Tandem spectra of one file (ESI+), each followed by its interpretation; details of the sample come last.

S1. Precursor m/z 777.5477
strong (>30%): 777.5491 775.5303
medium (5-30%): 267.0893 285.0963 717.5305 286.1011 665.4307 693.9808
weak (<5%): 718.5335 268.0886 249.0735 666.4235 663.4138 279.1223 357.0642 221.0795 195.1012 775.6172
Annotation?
Ion formula probably C43H78NaO10+. RT = 648 s

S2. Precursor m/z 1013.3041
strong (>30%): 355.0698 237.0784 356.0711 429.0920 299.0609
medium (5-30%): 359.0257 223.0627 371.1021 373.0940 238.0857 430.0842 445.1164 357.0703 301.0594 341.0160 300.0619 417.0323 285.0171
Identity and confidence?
Reads as siloxane background ion. RT = 656 s

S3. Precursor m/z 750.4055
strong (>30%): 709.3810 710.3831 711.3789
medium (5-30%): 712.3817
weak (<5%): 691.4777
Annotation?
Ranked ion formulas (unconfirmed): C39H60NO13+ 0.28. RT = 652 s

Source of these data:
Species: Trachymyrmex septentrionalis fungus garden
MS platform: maXis
Study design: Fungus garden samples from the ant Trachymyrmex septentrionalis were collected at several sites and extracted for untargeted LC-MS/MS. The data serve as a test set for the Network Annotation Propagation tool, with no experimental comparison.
Extract: dichloromethane/methanol
Material: fungus garden
Method: C18 reversed phase, ESI, maXis Q-TOF
Dataset: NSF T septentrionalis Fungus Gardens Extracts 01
